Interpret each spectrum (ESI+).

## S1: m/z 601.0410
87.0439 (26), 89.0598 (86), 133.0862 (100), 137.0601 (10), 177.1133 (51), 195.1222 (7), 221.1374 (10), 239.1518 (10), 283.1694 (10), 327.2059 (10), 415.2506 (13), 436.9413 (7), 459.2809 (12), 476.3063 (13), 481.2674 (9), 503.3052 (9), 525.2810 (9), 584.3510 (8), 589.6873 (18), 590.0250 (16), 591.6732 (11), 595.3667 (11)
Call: Fragments with one fitting formula: 133.0862 C6H13O3+, 89.0598 C4H9O2+, 87.0439 C4H7O2+. Commonly read as 133.0862 (polyethylene glycol unit), 89.0598 (polyethylene glycol unit), though other structures fit. It comes off at 229 s.

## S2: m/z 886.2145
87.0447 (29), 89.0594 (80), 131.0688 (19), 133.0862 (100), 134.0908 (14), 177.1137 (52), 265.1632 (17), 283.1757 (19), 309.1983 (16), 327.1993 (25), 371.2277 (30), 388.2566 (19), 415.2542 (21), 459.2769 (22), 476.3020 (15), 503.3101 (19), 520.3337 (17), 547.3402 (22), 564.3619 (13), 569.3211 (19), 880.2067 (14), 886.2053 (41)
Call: Fragments with one fitting formula: 133.0862 C6H13O3+, 89.0594 C4H9O2+, 87.0447 C4H7O2+. Commonly read as 133.0862 (polyethylene glycol unit), 89.0594 (polyethylene glycol unit), though other structures fit. It comes off at 239 s.

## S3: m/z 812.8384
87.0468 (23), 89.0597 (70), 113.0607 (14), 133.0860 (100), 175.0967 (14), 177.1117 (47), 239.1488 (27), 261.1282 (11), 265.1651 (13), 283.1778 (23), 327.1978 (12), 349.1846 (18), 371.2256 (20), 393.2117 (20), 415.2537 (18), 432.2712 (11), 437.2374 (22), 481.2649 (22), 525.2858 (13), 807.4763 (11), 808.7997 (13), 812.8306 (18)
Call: Fragments with one fitting formula: 113.0607 C6H9O2+, 89.0597 C4H9O2+. Commonly read as 89.0597 (polyethylene glycol unit), though other structures fit. It comes off at 234 s.

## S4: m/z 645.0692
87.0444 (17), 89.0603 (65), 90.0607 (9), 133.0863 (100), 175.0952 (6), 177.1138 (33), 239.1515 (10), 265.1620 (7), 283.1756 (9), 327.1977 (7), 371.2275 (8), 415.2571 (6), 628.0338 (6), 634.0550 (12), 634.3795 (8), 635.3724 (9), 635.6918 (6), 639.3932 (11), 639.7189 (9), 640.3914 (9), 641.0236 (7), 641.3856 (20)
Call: Fragments with one fitting formula: 133.0863 C6H13O3+, 89.0603 C4H9O2+, 87.0444 C4H7O2+. Commonly read as 133.0863 (polyethylene glycol unit), 89.0603 (polyethylene glycol unit), though other structures fit. It comes off at 235 s.

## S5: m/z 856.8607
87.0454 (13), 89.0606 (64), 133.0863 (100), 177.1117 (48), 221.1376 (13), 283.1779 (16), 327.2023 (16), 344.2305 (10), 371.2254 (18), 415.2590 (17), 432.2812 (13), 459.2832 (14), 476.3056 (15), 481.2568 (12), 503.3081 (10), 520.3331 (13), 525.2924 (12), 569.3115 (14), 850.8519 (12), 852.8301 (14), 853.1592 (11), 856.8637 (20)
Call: Fragments with one fitting formula: 133.0863 C6H13O3+, 89.0606 C4H9O2+. Commonly read as 133.0863 (polyethylene glycol unit), 89.0606 (polyethylene glycol unit), though other structures fit. It comes off at 237 s.

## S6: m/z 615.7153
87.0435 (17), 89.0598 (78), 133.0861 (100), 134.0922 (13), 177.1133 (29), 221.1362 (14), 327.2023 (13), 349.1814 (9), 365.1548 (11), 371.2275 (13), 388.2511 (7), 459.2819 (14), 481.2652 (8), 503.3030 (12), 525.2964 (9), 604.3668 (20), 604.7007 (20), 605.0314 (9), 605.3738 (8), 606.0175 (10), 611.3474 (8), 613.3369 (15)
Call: Fragments with one fitting formula: 89.0598 C4H9O2+, 87.0435 C4H7O2+. Commonly read as 89.0598 (polyethylene glycol unit), though other structures fit. It comes off at 230 s.

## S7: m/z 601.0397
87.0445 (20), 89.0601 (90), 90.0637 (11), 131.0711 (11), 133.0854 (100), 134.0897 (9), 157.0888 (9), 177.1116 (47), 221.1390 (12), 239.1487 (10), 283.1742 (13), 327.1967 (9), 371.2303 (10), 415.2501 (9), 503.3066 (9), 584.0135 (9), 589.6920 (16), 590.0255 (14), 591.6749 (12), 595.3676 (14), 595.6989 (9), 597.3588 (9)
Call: Fragments with one fitting formula: 131.0711 C6H11O3+, 89.0601 C4H9O2+, 87.0445 C4H7O2+. Commonly read as 89.0601 (polyethylene glycol unit), though other structures fit. It comes off at 231 s.

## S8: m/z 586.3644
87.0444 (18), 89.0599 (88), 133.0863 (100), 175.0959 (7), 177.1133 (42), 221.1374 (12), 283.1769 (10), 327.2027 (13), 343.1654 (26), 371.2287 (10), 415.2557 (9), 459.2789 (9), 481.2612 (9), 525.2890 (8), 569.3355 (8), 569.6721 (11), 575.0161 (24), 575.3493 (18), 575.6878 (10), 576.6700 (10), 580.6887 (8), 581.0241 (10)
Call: Fragments with one fitting formula: 133.0863 C6H13O3+, 89.0599 C4H9O2+, 87.0444 C4H7O2+. Commonly read as 133.0863 (polyethylene glycol unit), 89.0599 (polyethylene glycol unit), though other structures fit. It comes off at 230 s.

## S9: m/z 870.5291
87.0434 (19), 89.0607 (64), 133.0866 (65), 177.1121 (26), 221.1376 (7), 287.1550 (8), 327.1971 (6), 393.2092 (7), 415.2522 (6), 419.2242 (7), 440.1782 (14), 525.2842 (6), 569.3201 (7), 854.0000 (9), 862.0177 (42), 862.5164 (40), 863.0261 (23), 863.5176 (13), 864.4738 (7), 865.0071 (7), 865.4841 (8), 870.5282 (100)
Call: Fragments with one fitting formula: 133.0866 C6H13O3+, 89.0607 C4H9O2+, 87.0434 C4H7O2+. Commonly read as 133.0866 (polyethylene glycol unit), 89.0607 (polyethylene glycol unit), though other structures fit. It comes off at 230 s.

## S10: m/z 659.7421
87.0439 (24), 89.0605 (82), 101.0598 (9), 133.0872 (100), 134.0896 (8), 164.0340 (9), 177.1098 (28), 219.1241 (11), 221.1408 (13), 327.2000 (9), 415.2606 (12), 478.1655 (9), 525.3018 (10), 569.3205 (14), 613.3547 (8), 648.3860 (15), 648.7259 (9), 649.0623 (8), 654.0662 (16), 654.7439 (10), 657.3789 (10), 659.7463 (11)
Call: Fragments with one fitting formula: 89.0605 C4H9O2+, 87.0439 C4H7O2+. Commonly read as 89.0605 (polyethylene glycol unit), though other structures fit. It comes off at 234 s.

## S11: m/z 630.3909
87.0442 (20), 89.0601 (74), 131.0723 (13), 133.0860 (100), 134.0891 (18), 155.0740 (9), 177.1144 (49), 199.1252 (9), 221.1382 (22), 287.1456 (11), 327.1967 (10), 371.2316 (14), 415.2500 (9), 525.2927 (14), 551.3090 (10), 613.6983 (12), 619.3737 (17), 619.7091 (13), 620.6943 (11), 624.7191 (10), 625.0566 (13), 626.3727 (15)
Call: Fragments with one fitting formula: 89.0601 C4H9O2+, 87.0442 C4H7O2+. Commonly read as 89.0601 (polyethylene glycol unit), though other structures fit. It comes off at 232 s.

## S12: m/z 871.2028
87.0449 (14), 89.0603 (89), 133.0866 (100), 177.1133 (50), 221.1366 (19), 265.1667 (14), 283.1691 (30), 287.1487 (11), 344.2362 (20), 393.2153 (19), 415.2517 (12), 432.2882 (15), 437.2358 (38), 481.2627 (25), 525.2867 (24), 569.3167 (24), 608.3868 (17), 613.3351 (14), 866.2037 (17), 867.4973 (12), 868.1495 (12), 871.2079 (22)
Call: Fragments with one fitting formula: 133.0866 C6H13O3+, 89.0603 C4H9O2+, 87.0449 C4H7O2+. Commonly read as 133.0866 (polyethylene glycol unit), 89.0603 (polyethylene glycol unit), though other structures fit. It comes off at 237 s.

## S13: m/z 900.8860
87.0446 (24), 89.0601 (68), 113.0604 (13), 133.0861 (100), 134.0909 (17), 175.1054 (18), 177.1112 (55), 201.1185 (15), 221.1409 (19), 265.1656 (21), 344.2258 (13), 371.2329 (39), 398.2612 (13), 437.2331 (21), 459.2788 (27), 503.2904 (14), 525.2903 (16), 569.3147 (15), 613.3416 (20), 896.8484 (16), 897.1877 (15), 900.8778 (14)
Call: Fragments with one fitting formula: 113.0604 C6H9O2+, 89.0601 C4H9O2+, 87.0446 C4H7O2+. Commonly read as 89.0601 (polyethylene glycol unit), though other structures fit. It comes off at 239 s.

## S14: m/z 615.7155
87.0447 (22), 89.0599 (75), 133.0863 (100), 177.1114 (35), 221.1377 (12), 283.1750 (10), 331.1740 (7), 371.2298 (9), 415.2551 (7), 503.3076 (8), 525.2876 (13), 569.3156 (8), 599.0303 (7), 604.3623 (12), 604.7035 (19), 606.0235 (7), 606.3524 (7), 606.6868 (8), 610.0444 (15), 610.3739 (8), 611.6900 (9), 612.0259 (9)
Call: Fragments with one fitting formula: 133.0863 C6H13O3+, 89.0599 C4H9O2+, 87.0447 C4H7O2+. Commonly read as 133.0863 (polyethylene glycol unit), 89.0599 (polyethylene glycol unit), though other structures fit. It comes off at 232 s.

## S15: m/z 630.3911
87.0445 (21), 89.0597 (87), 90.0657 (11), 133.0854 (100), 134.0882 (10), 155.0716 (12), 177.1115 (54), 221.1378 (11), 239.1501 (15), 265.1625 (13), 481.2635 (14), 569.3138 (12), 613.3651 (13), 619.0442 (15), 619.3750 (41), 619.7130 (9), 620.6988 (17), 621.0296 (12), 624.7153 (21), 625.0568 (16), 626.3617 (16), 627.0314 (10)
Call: Precursor loses NH3 to 613.3651. Fragments with one fitting formula: 89.0597 C4H9O2+, 87.0445 C4H7O2+. Commonly read as 89.0597 (polyethylene glycol unit), though other structures fit. It comes off at 233 s.

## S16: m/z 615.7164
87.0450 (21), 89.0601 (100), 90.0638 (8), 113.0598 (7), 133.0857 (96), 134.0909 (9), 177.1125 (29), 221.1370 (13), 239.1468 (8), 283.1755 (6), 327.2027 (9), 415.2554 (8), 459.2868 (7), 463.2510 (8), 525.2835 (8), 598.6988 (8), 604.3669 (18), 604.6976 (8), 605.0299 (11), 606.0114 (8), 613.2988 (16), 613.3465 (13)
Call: Fragments with one fitting formula: 89.0601 C4H9O2+, 87.0450 C4H7O2+. Commonly read as 89.0601 (polyethylene glycol unit), though other structures fit. It comes off at 231 s.

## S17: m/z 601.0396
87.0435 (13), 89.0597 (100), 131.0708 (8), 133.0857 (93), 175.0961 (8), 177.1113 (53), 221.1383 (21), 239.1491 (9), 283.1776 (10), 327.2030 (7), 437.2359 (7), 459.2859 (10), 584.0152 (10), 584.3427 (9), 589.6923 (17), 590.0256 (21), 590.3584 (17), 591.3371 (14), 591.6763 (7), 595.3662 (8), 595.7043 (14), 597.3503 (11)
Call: Fragments with one fitting formula: 131.0708 C6H11O3+, 89.0597 C4H9O2+, 87.0435 C4H7O2+. Commonly read as 89.0597 (polyethylene glycol unit), though other structures fit. It comes off at 231 s.

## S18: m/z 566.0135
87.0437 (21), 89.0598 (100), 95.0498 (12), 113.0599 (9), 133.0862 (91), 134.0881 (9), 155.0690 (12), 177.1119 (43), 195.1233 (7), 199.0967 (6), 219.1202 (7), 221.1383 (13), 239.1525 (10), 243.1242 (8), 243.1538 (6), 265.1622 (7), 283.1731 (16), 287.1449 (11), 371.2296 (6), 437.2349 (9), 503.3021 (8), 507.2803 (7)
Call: Fragments with one fitting formula: 133.0862 C6H13O3+, 95.0498 C6H7O+, 89.0598 C4H9O2+, 87.0437 C4H7O2+. Commonly read as 133.0862 (polyethylene glycol unit), 89.0598 (polyethylene glycol unit), though other structures fit. It comes off at 229 s.

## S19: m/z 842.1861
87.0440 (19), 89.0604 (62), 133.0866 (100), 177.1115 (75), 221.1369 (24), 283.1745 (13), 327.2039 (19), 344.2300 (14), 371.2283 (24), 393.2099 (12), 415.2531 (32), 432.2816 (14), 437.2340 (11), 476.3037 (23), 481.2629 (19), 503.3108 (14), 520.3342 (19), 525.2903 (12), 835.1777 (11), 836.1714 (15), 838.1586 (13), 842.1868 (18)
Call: Fragments with one fitting formula: 133.0866 C6H13O3+, 89.0604 C4H9O2+, 87.0440 C4H7O2+. Commonly read as 133.0866 (polyethylene glycol unit), 89.0604 (polyethylene glycol unit), though other structures fit. It comes off at 236 s.

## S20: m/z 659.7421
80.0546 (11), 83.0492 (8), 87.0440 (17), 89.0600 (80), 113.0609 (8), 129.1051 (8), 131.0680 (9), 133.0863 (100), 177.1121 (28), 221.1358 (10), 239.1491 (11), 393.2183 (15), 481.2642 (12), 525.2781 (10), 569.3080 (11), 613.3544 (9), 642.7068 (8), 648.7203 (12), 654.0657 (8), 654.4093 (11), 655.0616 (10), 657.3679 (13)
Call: Fragments with one fitting formula: 133.0863 C6H13O3+, 89.0600 C4H9O2+, 87.0440 C4H7O2+. Commonly read as 133.0863 (polyethylene glycol unit), 89.0600 (polyethylene glycol unit), though other structures fit. It comes off at 235 s.

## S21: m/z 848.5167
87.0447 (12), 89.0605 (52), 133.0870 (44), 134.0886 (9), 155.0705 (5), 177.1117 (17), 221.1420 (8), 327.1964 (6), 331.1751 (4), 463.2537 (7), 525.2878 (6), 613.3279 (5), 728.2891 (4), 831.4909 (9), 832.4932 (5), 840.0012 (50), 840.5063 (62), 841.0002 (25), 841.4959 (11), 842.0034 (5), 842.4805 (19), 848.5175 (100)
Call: Precursor loses NH3 to 831.4909. Fragments with one fitting formula: 89.0605 C4H9O2+, 87.0447 C4H7O2+. Commonly read as 89.0605 (polyethylene glycol unit), though other structures fit. It comes off at 229 s.

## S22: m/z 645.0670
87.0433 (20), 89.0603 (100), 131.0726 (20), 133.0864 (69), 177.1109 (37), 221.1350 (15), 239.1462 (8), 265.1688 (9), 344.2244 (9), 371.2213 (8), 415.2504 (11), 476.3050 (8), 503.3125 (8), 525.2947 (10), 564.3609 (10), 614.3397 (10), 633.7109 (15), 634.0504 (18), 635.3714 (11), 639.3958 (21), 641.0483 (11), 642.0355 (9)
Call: Fragments with one fitting formula: 133.0864 C6H13O3+, 89.0603 C4H9O2+, 87.0433 C4H7O2+. Commonly read as 133.0864 (polyethylene glycol unit), 89.0603 (polyethylene glycol unit), though other structures fit. It comes off at 233 s.

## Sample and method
Species: Homo sapiens
MS platform: maXis impact HD
Material: stool (fecal swab)
Extract: 90% ethanol-water
Method: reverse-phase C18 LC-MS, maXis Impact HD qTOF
Study: American Gut Phase 1 - Metabolomics
